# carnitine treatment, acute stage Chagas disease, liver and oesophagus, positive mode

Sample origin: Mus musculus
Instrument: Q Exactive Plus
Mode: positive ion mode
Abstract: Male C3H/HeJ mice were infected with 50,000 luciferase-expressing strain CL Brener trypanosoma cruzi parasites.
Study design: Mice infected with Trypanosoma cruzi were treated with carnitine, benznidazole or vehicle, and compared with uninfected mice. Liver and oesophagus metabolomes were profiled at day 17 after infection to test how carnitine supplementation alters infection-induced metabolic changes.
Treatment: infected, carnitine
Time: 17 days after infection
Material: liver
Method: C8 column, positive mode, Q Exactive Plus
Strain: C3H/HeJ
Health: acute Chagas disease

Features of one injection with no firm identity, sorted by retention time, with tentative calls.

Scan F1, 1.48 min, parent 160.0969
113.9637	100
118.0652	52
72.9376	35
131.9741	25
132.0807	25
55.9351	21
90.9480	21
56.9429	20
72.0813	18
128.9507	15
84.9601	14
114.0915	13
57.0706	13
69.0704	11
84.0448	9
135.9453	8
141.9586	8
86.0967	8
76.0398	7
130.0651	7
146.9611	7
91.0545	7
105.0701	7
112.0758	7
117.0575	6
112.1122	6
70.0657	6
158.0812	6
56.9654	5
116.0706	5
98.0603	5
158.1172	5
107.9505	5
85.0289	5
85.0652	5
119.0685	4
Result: Likely formula C7H13NO3 ([M+H]+, ion C7H14NO3+). Some main peaks are unassigned, so the spectrum may be mixed.

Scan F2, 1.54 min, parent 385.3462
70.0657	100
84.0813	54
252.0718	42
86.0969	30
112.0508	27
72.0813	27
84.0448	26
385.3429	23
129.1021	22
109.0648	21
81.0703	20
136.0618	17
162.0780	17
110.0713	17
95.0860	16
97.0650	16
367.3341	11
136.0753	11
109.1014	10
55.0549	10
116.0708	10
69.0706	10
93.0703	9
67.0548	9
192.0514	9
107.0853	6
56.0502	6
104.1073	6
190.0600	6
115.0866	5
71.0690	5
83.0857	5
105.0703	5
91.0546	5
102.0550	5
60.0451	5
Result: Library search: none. No confident formula. Small ions: 116.0708 C5H10NO2+, 115.0866 C5H11N2O+, 112.0508 C4H6N3O+, 110.0713 C5H8N3+, 109.1014 C8H13+, 107.0853 C8H11+, 104.1073 C5H14NO+, 97.0650 C6H9O+, 95.0860 C7H11+, 93.0703 C7H9+, 86.0969 C5H12N+, 84.0813 C5H10N+, 84.0448 C4H6NO+, 83.0857 C6H11+, 81.0703 C6H9+, 72.0813 C4H10N+, 70.0657 C4H8N+, 69.0706 C5H9+, 67.0548 C5H7+, 56.0502 C3H6N+, 55.0549 C4H7+. Possible markers: 110.0713 (histidine immonium), 86.0969 (leucine or isoleucine immonium), 84.0813 (lysine or pipecolate immonium).

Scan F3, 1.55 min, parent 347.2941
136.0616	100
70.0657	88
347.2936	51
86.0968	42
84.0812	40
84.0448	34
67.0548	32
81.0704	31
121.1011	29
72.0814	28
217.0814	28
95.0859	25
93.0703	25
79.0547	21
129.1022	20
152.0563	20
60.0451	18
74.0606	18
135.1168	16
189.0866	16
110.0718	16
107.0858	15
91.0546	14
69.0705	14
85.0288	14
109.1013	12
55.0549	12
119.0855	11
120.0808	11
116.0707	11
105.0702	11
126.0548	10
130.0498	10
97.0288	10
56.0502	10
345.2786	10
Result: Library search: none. No confident formula. Small ions: 135.1168 C10H15+, 130.0498 C5H8NO3+, 121.1011 C9H13+, 120.0808 C8H10N+, 119.0855 C9H11+, 116.0707 C5H10NO2+, 109.1013 C8H13+, 107.0858 C8H11+, 105.0702 C8H9+, 97.0288 C5H5O2+, 95.0859 C7H11+, 93.0703 C7H9+, 91.0546 C7H7+, 86.0968 C5H12N+, 85.0288 C4H5O2+, 84.0812 C5H10N+, 84.0448 C4H6NO+, 81.0704 C6H9+, 79.0547 C6H7+, 74.0606 C3H8NO+, 72.0814 C4H10N+, 70.0657 C4H8N+, 69.0705 C5H9+, 67.0548 C5H7+, 60.0451 C2H6NO+, 56.0502 C3H6N+, 55.0549 C4H7+. Possible markers: 86.0968 (leucine or isoleucine immonium), 84.0812 (lysine or pipecolate immonium), 84.0448 (glutamate or glutamine fragment).

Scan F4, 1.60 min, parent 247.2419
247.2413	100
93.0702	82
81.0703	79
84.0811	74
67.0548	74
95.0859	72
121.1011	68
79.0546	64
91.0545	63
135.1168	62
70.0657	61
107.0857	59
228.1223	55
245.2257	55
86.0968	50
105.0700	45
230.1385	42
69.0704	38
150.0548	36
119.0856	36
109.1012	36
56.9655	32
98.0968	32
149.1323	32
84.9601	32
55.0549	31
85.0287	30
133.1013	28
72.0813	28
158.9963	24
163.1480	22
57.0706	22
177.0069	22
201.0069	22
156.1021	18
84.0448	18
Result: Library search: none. No confident formula. Small ions: 163.1480 C12H19+, 149.1323 C11H17+, 135.1168 C10H15+, 133.1013 C10H13+, 121.1011 C9H13+, 119.0856 C9H11+, 109.1012 C8H13+, 107.0857 C8H11+, 105.0700 C8H9+, 95.0859 C7H11+, 93.0702 C7H9+, 91.0545 C7H7+, 81.0703 C6H9+, 79.0546 C6H7+, 69.0704 C5H9+, 67.0548 C5H7+, 57.0706 C4H9+, 55.0549 C4H7+. Possible markers: 91.0545 (benzyl or tropylium).

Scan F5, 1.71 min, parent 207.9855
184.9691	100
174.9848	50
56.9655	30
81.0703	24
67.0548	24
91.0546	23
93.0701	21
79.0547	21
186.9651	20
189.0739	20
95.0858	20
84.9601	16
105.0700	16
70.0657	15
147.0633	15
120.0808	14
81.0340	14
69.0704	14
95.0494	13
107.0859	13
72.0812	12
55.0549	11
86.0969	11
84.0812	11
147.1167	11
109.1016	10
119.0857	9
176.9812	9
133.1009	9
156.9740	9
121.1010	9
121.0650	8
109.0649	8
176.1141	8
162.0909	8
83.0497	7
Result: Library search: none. No confident formula.

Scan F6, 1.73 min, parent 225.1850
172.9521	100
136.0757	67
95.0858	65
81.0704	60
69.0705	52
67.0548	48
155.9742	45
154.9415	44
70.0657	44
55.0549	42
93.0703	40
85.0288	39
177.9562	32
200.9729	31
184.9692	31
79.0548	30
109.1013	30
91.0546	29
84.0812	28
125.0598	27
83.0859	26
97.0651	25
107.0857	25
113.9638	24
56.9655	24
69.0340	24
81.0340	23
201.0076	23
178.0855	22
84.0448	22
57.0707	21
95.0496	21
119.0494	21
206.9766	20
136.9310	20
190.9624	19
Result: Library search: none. No confident formula. Small ions: 125.0598 C7H9O2+, 109.1013 C8H13+, 107.0857 C8H11+, 97.0651 C6H9O+, 95.0858 C7H11+, 95.0496 C6H7O+, 93.0703 C7H9+, 85.0288 C4H5O2+, 83.0859 C6H11+, 81.0704 C6H9+, 81.0340 C5H5O+, 79.0548 C6H7+, 69.0705 C5H9+, 69.0340 C4H5O+, 67.0548 C5H7+, 57.0707 C4H9+, 55.0549 C4H7+.

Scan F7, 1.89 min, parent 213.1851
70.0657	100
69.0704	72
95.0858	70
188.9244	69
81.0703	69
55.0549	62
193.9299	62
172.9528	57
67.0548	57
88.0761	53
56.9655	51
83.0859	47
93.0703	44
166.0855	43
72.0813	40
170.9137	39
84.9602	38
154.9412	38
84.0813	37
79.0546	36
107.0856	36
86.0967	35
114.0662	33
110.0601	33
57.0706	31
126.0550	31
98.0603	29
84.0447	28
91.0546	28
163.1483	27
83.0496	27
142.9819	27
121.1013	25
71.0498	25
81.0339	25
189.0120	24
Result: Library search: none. No confident formula. Small ions: 95.0858 C7H11+, 83.0859 C6H11+, 83.0496 C5H7O+, 81.0703 C6H9+, 71.0498 C4H7O+, 69.0704 C5H9+, 67.0548 C5H7+, 57.0706 C4H9+, 55.0549 C4H7+.

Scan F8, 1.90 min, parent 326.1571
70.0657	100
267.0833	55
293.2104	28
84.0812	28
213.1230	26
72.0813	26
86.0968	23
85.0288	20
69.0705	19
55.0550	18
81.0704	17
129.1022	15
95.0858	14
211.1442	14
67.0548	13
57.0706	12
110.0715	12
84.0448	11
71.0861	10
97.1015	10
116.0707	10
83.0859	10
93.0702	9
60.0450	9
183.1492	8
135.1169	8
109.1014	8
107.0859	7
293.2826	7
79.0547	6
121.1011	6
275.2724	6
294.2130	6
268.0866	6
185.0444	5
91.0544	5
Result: A weak lead: CAR 7:1;O2, C14H25NO6, [M+Na]+. This ion alone may not settle the call.
Fragment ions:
m/z 55.0550 C4H7+
m/z 57.0706 C4H9+
m/z 60.0450 C2H6NO+
m/z 67.0548 C5H7+
m/z 69.0705 C5H9+
m/z 70.0657 C4H8N+
m/z 71.0861 C5H11+
m/z 72.0813 C4H10N+
m/z 79.0547 C6H7+
m/z 81.0704 C6H9+
m/z 83.0859 C6H11+
m/z 84.0448 C4H6NO+
m/z 84.0812 C5H10N+
m/z 85.0288 C4H5O2+
m/z 86.0968 C5H12N+
m/z 91.0544 C7H7+
m/z 93.0702 C7H9+
m/z 95.0858 C7H11+
m/z 97.1015 C7H13+
m/z 107.0859 C8H11+
m/z 109.1014 C8H13+
m/z 116.0707 C5H10NO2+
m/z 121.1011 C9H13+
m/z 135.1169 C10H15+ (loss of C4H10NNaO6)
m/z 185.0444 C8H9O5+ (loss of C6H16NNaO)
m/z 267.0833 C11H16NaO6+ (loss of C3H9N)

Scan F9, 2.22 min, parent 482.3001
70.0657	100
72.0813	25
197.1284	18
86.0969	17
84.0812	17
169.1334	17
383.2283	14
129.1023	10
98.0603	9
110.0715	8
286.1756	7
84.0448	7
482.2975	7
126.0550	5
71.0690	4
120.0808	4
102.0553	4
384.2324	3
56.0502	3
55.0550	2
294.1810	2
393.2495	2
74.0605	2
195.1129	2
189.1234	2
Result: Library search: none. Tentative formulas, best first: C28H40N3O4+ (91% of fragment height). Small ions: 110.0715 C5H8N3+, 98.0603 C5H8NO+, 86.0969 C5H12N+, 84.0812 C5H10N+, 84.0448 C4H6NO+, 72.0813 C4H10N+, 70.0657 C4H8N+. Possible markers: 86.0969 (leucine or isoleucine immonium), 84.0812 (lysine or pipecolate immonium), 70.0657 (proline immonium).

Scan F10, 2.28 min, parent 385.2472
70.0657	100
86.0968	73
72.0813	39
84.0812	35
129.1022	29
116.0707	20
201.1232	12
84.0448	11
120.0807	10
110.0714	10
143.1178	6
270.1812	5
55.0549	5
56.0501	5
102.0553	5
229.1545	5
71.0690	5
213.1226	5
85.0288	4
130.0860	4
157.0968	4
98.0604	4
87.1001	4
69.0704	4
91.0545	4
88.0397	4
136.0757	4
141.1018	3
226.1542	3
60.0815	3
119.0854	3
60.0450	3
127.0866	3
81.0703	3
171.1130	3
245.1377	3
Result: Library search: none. Tentative formulas, best first: C23H33N2O3+ (87% of fragment height). Small ions: 120.0807 C8H10N+, 116.0707 C5H10NO2+, 110.0714 C5H8N3+, 86.0968 C5H12N+, 84.0812 C5H10N+, 84.0448 C4H6NO+, 72.0813 C4H10N+, 70.0657 C4H8N+, 56.0501 C3H6N+, 55.0549 C4H7+. Possible markers: 86.0968 (leucine or isoleucine immonium), 84.0812 (lysine or pipecolate immonium), 70.0657 (proline immonium).

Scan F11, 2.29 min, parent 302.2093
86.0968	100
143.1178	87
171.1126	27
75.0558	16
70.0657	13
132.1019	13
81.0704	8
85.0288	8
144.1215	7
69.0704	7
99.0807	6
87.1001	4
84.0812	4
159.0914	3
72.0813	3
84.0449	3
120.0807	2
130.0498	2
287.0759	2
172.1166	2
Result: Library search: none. No confident formula. Small ions: 99.0807 C6H11O+, 86.0968 C5H12N+, 85.0288 C4H5O2+, 81.0704 C6H9+, 75.0558 C2H7N2O+, 70.0657 C4H8N+, 69.0704 C5H9+. Possible markers: 86.0968 (leucine or isoleucine immonium).

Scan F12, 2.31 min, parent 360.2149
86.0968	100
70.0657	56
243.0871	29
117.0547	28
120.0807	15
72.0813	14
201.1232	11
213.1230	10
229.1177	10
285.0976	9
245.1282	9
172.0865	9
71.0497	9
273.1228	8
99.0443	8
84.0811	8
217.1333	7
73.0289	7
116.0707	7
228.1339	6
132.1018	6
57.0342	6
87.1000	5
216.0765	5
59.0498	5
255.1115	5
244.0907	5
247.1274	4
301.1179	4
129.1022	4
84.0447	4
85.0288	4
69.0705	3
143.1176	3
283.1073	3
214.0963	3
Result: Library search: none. No confident formula. Small ions: 172.0865 C10H10N3+, 120.0807 C8H10N+, 117.0547 C5H9O3+, 116.0707 C5H10NO2+, 99.0443 C5H7O2+, 86.0968 C5H12N+, 84.0811 C5H10N+, 73.0289 C3H5O2+, 72.0813 C4H10N+, 71.0497 C4H7O+, 70.0657 C4H8N+, 59.0498 C3H7O+, 57.0342 C3H5O+. Possible markers: 86.0968 (leucine or isoleucine immonium), 70.0657 (proline immonium).

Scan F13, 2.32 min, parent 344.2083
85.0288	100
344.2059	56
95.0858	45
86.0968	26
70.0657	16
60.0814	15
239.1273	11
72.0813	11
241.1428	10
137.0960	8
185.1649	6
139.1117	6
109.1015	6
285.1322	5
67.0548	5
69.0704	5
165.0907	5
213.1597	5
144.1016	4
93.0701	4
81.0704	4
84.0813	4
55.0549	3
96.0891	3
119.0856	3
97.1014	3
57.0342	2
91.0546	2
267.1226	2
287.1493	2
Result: Probably CAR 10:2;O2, C17H29NO6, as [M+H]+.
Fragment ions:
m/z 60.0814 C3H10N+
m/z 67.0548 C5H7+
m/z 69.0704 C5H9+
m/z 70.0657 C4H8N+
m/z 72.0813 C4H10N+
m/z 81.0704 C6H9+
m/z 85.0288 C4H5O2+
m/z 86.0968 C5H12N+
m/z 93.0701 C7H9+
m/z 95.0858 C7H11+
m/z 109.1015 C8H13+
m/z 137.0960 C9H13O+
m/z 139.1117 C9H15O+
m/z 144.1016 C7H14NO2+
m/z 165.0907 C10H13O2+ (loss of C7H17NO4)
m/z 239.1273 C13H19O4+ (loss of C4H11NO2)
m/z 241.1428 C13H21O4+ (loss of C4H9NO2)
m/z 344.2059 C17H30NO6+ (precursor)

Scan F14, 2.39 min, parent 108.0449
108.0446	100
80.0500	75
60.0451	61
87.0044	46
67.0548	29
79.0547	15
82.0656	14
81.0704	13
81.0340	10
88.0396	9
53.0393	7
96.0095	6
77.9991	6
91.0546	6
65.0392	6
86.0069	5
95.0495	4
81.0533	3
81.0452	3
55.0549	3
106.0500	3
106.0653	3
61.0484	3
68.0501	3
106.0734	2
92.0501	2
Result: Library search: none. No confident formula. Neutral losses: HF to 88.0396, HCN to 81.0340, CO to 80.0500. Small ions: 88.0396 C3H6NO2+, 81.0340 C5H5O+, 80.0500 C5H6N+, 65.0392 C5H5+, 53.0393 C4H5+.

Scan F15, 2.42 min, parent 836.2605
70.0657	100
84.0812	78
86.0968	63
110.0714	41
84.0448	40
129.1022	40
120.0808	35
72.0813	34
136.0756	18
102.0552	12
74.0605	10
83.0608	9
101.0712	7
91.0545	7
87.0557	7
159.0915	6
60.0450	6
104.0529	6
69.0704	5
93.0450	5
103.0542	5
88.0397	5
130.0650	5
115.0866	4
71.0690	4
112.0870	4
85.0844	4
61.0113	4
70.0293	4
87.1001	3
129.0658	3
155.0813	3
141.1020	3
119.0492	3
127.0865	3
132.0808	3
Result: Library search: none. No confident formula. Small ions: 159.0915 C10H11N2+, 120.0808 C8H10N+, 110.0714 C5H8N3+, 102.0552 C4H8NO2+, 101.0712 C4H9N2O+, 91.0545 C7H7+, 87.0557 C3H7N2O+, 86.0968 C5H12N+, 84.0812 C5H10N+, 84.0448 C4H6NO+, 83.0608 C4H7N2+, 74.0605 C3H8NO+, 72.0813 C4H10N+, 70.0657 C4H8N+, 69.0704 C5H9+, 60.0450 C2H6NO+. Possible markers: 120.0808 (phenylalanine immonium), 110.0714 (histidine immonium), 86.0968 (leucine or isoleucine immonium).

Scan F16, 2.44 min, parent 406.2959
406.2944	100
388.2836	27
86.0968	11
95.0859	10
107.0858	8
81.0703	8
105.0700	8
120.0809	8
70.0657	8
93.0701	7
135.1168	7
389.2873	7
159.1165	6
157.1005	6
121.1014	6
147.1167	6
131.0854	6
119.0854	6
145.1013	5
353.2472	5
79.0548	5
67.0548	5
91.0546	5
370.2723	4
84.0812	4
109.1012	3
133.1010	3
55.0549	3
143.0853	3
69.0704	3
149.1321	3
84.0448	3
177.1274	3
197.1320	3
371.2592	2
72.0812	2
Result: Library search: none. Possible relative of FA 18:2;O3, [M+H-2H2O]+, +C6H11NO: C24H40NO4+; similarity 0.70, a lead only. Tentative formulas, best first: C24H40NO4+ (91% of fragment height). Under C24H40NO4+: fragments: 388.2836 C24H38NO3+, 371.2592 C24H35O3+, 353.2472 C24H33O2+, 197.1320 C15H17+, 177.1274 C12H17O+, 159.1165 C12H15+, 157.1005 C12H13+, 149.1321 C11H17+, 147.1167 C11H15+, 145.1013 C11H13+, 143.0853 C11H11+, 135.1168 C10H15+, 133.1010 C10H13+, 131.0854 C10H11+, 121.1014 C9H13+, 120.0809 C8H10N+, 119.0854 C9H11+, 109.1012 C8H13+, 107.0858 C8H11+, 105.0700 C8H9+, 95.0859 C7H11+, 93.0701 C7H9+, 91.0546 C7H7+, 86.0968 C5H12N+, 84.0812 C5H10N+, 84.0448 C4H6NO+, 81.0703 C6H9+, 79.0548 C6H7+, 72.0812 C4H10N+, 70.0657 C4H8N+, 69.0704 C5H9+, 67.0548 C5H7+, 55.0549 C4H7+.
